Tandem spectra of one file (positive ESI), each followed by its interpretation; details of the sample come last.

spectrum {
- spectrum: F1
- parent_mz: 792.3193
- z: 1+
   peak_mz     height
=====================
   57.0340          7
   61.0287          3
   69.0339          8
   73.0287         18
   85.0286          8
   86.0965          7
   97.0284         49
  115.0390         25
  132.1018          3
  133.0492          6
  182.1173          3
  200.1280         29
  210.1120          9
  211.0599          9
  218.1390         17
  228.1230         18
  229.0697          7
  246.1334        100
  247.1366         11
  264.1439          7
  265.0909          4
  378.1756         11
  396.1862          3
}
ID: By mass alone: 115.0390 C5H7O3+, 86.0965 C5H12N+, 85.0286 C4H5O2+, 73.0287 C3H5O2+, 69.0339 C4H5O+, 57.0340 C3H5O+. Retention 0.5 min.

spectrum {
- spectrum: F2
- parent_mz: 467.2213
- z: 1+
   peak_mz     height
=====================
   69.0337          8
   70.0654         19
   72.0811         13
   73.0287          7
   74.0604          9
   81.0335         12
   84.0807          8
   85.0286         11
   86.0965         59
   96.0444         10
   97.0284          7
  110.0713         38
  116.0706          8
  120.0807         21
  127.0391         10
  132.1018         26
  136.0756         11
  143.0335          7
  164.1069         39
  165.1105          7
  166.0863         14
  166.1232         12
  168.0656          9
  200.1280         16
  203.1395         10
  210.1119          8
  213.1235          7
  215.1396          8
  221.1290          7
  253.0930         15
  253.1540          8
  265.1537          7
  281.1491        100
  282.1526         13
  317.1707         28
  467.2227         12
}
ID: Tentative formulas, best first: C23H35N2O6S+ (score 0.25, explains 93%). By mass alone: 166.1232 C10H16NO+, 127.0391 C6H7O3+, 116.0706 C5H10NO2+, 86.0965 C5H12N+, 85.0286 C4H5O2+, 84.0807 C5H10N+, 74.0604 C3H8NO+, 73.0287 C3H5O2+, 72.0811 C4H10N+, 70.0654 C4H8N+, 69.0337 C4H5O+. Often a marker: 86.0965 (leucine or isoleucine immonium), 70.0654 (proline immonium); isomers are possible. Retention 0.5 min.

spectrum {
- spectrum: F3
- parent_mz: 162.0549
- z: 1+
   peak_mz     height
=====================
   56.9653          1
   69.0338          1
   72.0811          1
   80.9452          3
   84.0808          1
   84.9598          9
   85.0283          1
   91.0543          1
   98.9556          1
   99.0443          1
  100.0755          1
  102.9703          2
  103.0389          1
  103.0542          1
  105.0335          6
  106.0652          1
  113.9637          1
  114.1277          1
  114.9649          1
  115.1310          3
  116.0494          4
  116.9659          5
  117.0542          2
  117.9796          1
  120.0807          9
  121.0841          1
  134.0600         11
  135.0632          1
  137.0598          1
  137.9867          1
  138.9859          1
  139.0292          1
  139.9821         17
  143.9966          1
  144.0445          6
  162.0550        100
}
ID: Ion C9H8NO2+, likely [M+H]+ of C9H7NO2; structure open. Retention 0.5 min.

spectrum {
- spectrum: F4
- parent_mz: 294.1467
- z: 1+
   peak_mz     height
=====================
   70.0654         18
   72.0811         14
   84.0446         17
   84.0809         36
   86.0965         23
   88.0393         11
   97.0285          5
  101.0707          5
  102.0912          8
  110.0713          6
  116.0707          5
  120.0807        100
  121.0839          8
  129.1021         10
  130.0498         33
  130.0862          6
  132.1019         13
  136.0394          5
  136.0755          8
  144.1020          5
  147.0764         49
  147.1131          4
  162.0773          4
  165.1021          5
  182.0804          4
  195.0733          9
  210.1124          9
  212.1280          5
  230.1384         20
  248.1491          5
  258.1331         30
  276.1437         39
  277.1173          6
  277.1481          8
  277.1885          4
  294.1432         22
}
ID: Ion C14H20N3O4+, likely [M+H]+ of C14H19N3O4; structure open. Confidence 0.75. Retention 0.5 min.
Fragment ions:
  294.1432 = C14H20N3O4+ precursor
  277.1173 = C14H17N2O4+
  212.1280 = C11H18NO3+
  210.1124 = C11H16NO3+
  165.1021 = C9H13N2O+
  147.1131 = C6H15N2O2+
  147.0764 = C5H11N2O3+
  144.1020 = C7H14NO2+
  136.0755 = C8H10NO+
  136.0394 = C7H6NO2+
  132.1019 = C6H14NO2+
  130.0862 = C6H12NO2+
  130.0498 = C5H8NO3+
  129.1021 = C6H13N2O+
  116.0707 = C5H10NO2+
  110.0713 = C5H8N3+
  102.0912 = C5H12NO+
  101.0707 = C4H9N2O+
  97.0285 = C5H5O2+
  88.0393 = C3H6NO2+
  86.0965 = C5H12N+
  84.0809 = C5H10N+
  84.0446 = C4H6NO+
  72.0811 = C4H10N+
  70.0654 = C4H8N+

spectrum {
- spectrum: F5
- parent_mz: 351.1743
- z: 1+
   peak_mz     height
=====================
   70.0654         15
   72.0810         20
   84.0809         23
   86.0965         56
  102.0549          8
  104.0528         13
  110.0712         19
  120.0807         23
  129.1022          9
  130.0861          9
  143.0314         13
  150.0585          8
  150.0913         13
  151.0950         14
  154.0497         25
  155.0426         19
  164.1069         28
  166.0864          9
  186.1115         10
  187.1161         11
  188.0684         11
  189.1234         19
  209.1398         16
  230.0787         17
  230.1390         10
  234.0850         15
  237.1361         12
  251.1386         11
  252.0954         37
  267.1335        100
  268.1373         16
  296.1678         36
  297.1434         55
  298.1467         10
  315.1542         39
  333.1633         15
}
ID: Ion C14H27N2O8+, likely [M+H]+ of C14H26N2O8; structure open. This scan alone may not settle the call. Confidence 0.75. Retention 0.5 min.
Fragment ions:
  315.1542 = C14H23N2O6+
  297.1434 = C14H21N2O5+
  267.1335 = C13H19N2O4+
  251.1386 = C13H19N2O3+
  237.1361 = C13H19NO3+•
  230.1390 = C11H20NO4+
  230.0787 = C10H14O6+•
  209.1398 = C12H19NO2+•
  189.1234 = C8H17N2O3+
  186.1115 = C9H16NO3+
  166.0864 = C9H12NO2+
  164.1069 = C10H14NO+
  154.0497 = C7H8NO3+
  150.0913 = C9H12NO+
  130.0861 = C6H12NO2+
  129.1022 = C6H13N2O+
  102.0549 = C4H8NO2+
  86.0965 = C5H12N+
  84.0809 = C5H10N+
  72.0810 = C4H10N+
  70.0654 = C4H8N+

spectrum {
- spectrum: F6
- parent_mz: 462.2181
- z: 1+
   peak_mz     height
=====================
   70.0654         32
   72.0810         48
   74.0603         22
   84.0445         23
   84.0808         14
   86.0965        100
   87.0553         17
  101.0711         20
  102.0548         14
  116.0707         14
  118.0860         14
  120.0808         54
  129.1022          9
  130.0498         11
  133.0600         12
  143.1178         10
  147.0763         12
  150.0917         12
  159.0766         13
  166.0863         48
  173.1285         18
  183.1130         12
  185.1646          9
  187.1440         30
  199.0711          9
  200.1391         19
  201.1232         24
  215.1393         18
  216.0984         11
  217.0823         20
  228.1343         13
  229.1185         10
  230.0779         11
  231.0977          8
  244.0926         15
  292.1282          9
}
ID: Best ion formula, uncertain: C18H32N5O9+. Confidence 0.72. Retention 0.5 min.
Fragment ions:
  244.0926 = C9H14N3O5+
  231.0977 = C9H15N2O5+
  230.0779 = C8H12N3O5+
  229.1185 = C10H17N2O4+
  228.1343 = C10H18N3O3+
  217.0823 = C8H13N2O5+
  216.0984 = C8H14N3O4+
  215.1393 = C10H19N2O3+
  201.1232 = C9H17N2O3+
  200.1391 = C9H18N3O2+
  199.0711 = C8H11N2O4+
  187.1440 = C9H19N2O2+
  185.1646 = C10H21N2O+
  183.1130 = C9H15N2O2+
  173.1285 = C8H17N2O2+
  166.0863 = C9H12NO2+
  159.0766 = C6H11N2O3+
  150.0917 = C9H12NO+
  147.0763 = C5H11N2O3+
  143.1178 = C7H15N2O+
  133.0600 = C4H9N2O3+
  130.0498 = C5H8NO3+
  129.1022 = C6H13N2O+
  118.0860 = C5H12NO2+
  116.0707 = C5H10NO2+
  102.0548 = C4H8NO2+
  101.0711 = C4H9N2O+
  87.0553 = C3H7N2O+
  86.0965 = C5H12N+
  84.0808 = C5H10N+
  84.0445 = C4H6NO+
  74.0603 = C3H8NO+
  72.0810 = C4H10N+
  70.0654 = C4H8N+

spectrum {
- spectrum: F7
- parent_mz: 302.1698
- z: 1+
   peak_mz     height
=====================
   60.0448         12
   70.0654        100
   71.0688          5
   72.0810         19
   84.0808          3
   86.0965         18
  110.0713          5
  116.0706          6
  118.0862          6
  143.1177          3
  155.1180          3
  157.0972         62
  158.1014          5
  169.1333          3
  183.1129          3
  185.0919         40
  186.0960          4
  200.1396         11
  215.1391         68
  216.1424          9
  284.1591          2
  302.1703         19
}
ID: [M+H]+ of C13H23N3O5; probably Ser-Pro-Val, CC(C)C(NC(=O)C1CCCN1C(=O)C(N)CO)C(=O)O or a near isomer. Class: Carboxylic acids and derivatives. Confidence 0.71. Retention 0.5 min.
Possible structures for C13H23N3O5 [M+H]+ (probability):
  Ser-Pro-Val, CC(C)C(NC(=O)C1CCCN1C(=O)C(N)CO)C(=O)O (71%)
  not listed (29%)
Fragment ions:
  302.1703 = C13H24N3O5+ precursor
  215.1391 = C10H19N2O3+
  200.1396 = C9H18N3O2+
  185.0919 = C8H13N2O3+
  157.0972 = C7H13N2O2+
  118.0862 = C5H12NO2+
  116.0706 = C5H10NO2+
  110.0713 = C5H8N3+
  86.0965 = C5H12N+
  72.0810 = C4H10N+
  70.0654 = C4H8N+
  60.0448 = C2H6NO+

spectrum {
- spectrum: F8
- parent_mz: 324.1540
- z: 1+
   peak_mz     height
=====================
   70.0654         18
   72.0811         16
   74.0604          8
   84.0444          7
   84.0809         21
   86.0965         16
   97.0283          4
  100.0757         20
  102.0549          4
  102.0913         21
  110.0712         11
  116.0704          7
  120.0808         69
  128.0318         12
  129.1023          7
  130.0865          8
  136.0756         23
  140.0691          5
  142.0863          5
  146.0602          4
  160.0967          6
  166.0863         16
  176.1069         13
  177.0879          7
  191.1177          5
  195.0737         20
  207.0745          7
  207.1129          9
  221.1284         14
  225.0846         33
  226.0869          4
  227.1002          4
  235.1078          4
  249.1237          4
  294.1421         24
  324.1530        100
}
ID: Best ion formula, uncertain: C13H23N3NaO5+. Another ion of the same compound would help confirm this. Confidence 0.70. Retention 0.5 min.
Fragment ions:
  324.1530 = C13H23N3NaO5+ precursor
  294.1421 = C12H21N3NaO4+
  249.1237 = C13H17N2O3+
  235.1078 = C12H15N2O3+
  227.1002 = C8H16N2NaO4+
  225.0846 = C8H14N2NaO4+
  221.1284 = C12H17N2O2+
  207.1129 = C11H15N2O2+
  207.0745 = C8H12N2NaO3+
  195.0737 = C7H12N2NaO3+
  191.1177 = C11H15N2O+
  176.1069 = C11H14NO+
  166.0863 = C9H12NO2+
  160.0967 = C7H14NO3+
  146.0602 = C9H8NO+
  142.0863 = C7H12NO2+
  140.0691 = C5H11NNaO2+
  136.0756 = C8H10NO+
  130.0865 = C6H12NO2+
  129.1023 = C6H13N2O+
  128.0318 = C3H7NNaO3+
  116.0704 = C5H10NO2+
  110.0712 = C5H8N3+
  102.0913 = C5H12NO+
  102.0549 = C4H8NO2+
  100.0757 = C5H10NO+
  97.0283 = C5H5O2+
  86.0965 = C5H12N+
  84.0809 = C5H10N+
  84.0444 = C4H6NO+
  74.0604 = C3H8NO+
  72.0811 = C4H10N+
  70.0654 = C4H8N+

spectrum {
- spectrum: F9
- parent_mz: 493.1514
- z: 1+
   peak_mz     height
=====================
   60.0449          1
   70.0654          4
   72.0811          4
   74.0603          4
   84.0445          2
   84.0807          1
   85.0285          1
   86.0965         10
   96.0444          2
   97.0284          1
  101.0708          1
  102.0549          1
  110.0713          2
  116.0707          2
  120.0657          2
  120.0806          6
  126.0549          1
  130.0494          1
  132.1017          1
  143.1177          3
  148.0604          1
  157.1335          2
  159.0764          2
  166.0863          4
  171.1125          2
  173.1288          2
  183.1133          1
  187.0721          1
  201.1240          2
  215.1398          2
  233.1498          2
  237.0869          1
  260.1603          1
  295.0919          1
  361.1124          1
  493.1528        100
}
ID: By mass alone: 159.0764 C6H11N2O3+, 130.0494 C5H8NO3+, 116.0707 C5H10NO2+, 102.0549 C4H8NO2+, 101.0708 C4H9N2O+, 86.0965 C5H12N+, 85.0285 C4H5O2+, 84.0807 C5H10N+, 84.0445 C4H6NO+, 74.0603 C3H8NO+, 72.0811 C4H10N+, 70.0654 C4H8N+, 60.0449 C2H6NO+. Often a marker: 86.0965 (leucine or isoleucine immonium), 84.0445 (glutamate or glutamine fragment), 70.0654 (proline immonium); isomers are possible. Retention 0.6 min.

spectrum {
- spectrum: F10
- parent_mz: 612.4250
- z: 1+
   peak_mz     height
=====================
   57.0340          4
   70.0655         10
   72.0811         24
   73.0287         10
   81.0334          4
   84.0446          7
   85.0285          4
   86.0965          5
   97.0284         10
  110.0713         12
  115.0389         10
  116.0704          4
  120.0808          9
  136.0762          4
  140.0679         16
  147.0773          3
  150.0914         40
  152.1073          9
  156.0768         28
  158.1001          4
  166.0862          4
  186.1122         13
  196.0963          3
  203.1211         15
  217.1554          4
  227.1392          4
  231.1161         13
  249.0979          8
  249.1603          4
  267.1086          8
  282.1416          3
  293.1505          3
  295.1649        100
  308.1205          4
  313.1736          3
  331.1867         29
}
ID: By mass alone: 152.1073 C9H14NO+, 150.0914 C9H12NO+, 115.0389 C5H7O3+, 84.0446 C4H6NO+, 73.0287 C3H5O2+, 72.0811 C4H10N+, 70.0655 C4H8N+. Retention 0.6 min.

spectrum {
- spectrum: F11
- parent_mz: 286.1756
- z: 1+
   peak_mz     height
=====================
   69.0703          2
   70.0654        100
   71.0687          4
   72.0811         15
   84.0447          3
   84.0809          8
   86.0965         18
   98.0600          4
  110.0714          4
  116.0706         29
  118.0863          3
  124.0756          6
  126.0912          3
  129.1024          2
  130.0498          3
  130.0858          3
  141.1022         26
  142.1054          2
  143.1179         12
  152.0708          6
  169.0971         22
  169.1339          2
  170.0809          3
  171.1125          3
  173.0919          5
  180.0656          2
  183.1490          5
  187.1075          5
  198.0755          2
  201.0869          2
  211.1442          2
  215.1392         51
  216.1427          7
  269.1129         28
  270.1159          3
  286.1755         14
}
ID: [M+H]+ of C13H23N3O4; a weak lead is Ala-Pro-Val, CC(N)C(=O)N1CCCC1C(=O)NC(C(=O)O)C(C)C or something close to it. Confidence 0.58. Retention 0.6 min.
Possible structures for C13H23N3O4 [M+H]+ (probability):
  Ala-Pro-Val, CC(N)C(=O)N1CCCC1C(=O)NC(C(=O)O)C(C)C (58%)
  not listed (42%)
Fragment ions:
  286.1755 = C13H24N3O4+ precursor
  215.1392 = C10H19N2O3+
  187.1075 = C8H15N2O3+
  183.1490 = C10H19N2O+
  173.0919 = C7H13N2O3+
  169.0971 = C8H13N2O2+
  152.0708 = C8H10NO2+
  143.1179 = C7H15N2O+
  141.1022 = C7H13N2O+
  124.0756 = C7H10NO+
  116.0706 = C5H10NO2+
  98.0600 = C5H8NO+
  86.0965 = C5H12N+
  84.0809 = C5H10N+
  72.0811 = C4H10N+
  70.0654 = C4H8N+

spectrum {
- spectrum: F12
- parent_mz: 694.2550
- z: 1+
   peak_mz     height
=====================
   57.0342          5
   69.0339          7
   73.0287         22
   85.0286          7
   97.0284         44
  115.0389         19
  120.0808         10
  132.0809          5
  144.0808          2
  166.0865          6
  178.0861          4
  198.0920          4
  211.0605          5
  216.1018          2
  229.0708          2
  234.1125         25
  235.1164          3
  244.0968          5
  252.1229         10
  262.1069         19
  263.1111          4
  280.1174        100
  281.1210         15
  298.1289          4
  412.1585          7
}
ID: Tentative formulas, best first: C29H44NO18+ (score 0.87, explains 100%). The first would be C29H40O18 as [M+NH4]+. Assuming C29H44NO18+: fragment formulas: 412.1585 C19H26NO9+, 298.1289 C14H20NO6+, 280.1174 C14H18NO5+, 262.1069 C14H16NO4+, 252.1229 C13H18NO4+, 244.0968 C14H14NO3+, 234.1125 C13H16NO3+, 211.0605 C10H11O5+, 166.0865 C9H12NO2+, 115.0389 C5H7O3+, 97.0284 C5H5O2+, 85.0286 C4H5O2+, 73.0287 C3H5O2+, 69.0339 C4H5O+, 57.0342 C3H5O+. Retention 0.6 min.

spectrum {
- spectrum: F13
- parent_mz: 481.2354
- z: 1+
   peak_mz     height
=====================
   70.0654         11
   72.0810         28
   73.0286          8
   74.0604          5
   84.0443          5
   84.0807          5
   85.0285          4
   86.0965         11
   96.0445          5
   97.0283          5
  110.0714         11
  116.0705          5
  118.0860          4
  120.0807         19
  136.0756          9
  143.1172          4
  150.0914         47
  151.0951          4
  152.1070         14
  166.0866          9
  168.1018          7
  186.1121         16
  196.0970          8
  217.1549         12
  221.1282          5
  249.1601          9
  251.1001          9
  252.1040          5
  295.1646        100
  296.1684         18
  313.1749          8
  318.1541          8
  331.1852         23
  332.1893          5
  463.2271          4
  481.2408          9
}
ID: By mass alone: 150.0914 C9H12NO+, 96.0445 C5H6NO+, 86.0965 C5H12N+, 73.0286 C3H5O2+, 72.0810 C4H10N+, 70.0654 C4H8N+. Retention 0.6 min.

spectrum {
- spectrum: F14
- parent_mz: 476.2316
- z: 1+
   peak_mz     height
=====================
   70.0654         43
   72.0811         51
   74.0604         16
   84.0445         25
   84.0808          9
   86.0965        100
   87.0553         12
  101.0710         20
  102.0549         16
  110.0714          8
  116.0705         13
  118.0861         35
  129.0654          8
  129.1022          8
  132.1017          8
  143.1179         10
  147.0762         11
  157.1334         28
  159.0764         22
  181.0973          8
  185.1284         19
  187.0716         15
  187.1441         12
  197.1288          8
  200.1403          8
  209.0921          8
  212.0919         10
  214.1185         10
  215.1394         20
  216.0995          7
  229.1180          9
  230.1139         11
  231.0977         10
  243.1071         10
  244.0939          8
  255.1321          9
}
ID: By mass alone: 159.0764 C6H11N2O3+, 147.0762 C5H11N2O3+, 129.0654 C5H9N2O2+, 118.0861 C5H12NO2+, 116.0705 C5H10NO2+, 102.0549 C4H8NO2+, 101.0710 C4H9N2O+, 87.0553 C3H7N2O+, 86.0965 C5H12N+, 84.0808 C5H10N+, 84.0445 C4H6NO+, 74.0604 C3H8NO+, 72.0811 C4H10N+, 70.0654 C4H8N+. Often a marker: 86.0965 (leucine or isoleucine immonium), 84.0445 (glutamate or glutamine fragment), 70.0654 (proline immonium); isomers are possible. Retention 0.6 min.

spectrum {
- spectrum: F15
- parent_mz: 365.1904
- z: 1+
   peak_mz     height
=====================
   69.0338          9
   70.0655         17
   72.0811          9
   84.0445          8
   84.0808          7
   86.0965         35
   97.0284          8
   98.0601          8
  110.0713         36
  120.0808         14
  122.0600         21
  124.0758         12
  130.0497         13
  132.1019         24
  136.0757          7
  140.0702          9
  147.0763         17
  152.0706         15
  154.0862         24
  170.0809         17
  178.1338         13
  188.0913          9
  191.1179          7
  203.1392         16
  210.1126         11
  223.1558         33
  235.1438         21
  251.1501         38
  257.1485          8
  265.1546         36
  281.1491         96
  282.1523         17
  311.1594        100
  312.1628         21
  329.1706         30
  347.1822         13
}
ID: Best ion formula, uncertain: C15H29N2O8+. Confidence 0.52. Retention 0.6 min.
Fragment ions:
  347.1822 = C15H27N2O7+
  329.1706 = C15H25N2O6+
  311.1594 = C15H23N2O5+
  281.1491 = C14H21N2O4+
  265.1546 = C14H21N2O3+
  257.1485 = C12H21N2O4+
  251.1501 = C11H23O6+
  235.1438 = C13H19N2O2+
  223.1558 = C13H21NO2+•
  203.1392 = C9H19N2O3+
  191.1179 = C11H15N2O+
  188.0913 = C8H14NO4+
  170.0809 = C8H12NO3+
  154.0862 = C8H12NO2+
  152.0706 = C8H10NO2+
  147.0763 = C5H11N2O3+
  140.0702 = C7H10NO2+
  136.0757 = C8H10NO+
  132.1019 = C6H14NO2+
  130.0497 = C5H8NO3+
  124.0758 = C7H10NO+
  122.0600 = C7H8NO+
  98.0601 = C5H8NO+
  97.0284 = C5H5O2+
  86.0965 = C5H12N+
  84.0808 = C5H10N+
  84.0445 = C4H6NO+
  72.0811 = C4H10N+
  70.0655 = C4H8N+
  69.0338 = C4H5O+

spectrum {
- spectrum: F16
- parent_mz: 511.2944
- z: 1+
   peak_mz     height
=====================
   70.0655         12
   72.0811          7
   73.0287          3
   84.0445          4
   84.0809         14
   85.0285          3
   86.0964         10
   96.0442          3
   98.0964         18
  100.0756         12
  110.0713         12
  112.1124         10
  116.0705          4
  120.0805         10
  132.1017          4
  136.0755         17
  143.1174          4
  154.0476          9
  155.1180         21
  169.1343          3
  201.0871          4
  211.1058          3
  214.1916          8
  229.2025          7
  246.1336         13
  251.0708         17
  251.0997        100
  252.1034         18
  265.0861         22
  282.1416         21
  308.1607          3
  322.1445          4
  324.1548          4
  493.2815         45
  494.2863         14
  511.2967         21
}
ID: Best ion formula, uncertain: C28H39N4O5+. This scan alone may not settle the call. Confidence 0.54. Retention 0.6 min.
Fragment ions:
  511.2967 = C28H39N4O5+ precursor
  493.2815 = C28H37N4O4+
  324.1548 = C15H22N3O5+
  265.0861 = C17H13O3+
  251.0708 = C16H11O3+
  246.1336 = C11H20NO5+
  229.2025 = C11H25N4O+
  214.1916 = C11H24N3O+
  155.1180 = C8H15N2O+
  136.0755 = C8H10NO+
  116.0705 = C5H10NO2+
  112.1124 = C7H14N+
  110.0713 = C5H8N3+
  100.0756 = C5H10NO+
  98.0964 = C6H12N+
  86.0964 = C5H12N+
  84.0809 = C5H10N+
  72.0811 = C4H10N+
  70.0655 = C4H8N+

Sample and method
Organism or sample type: Mus musculus
Mass spectrometer: Q Exactive
Run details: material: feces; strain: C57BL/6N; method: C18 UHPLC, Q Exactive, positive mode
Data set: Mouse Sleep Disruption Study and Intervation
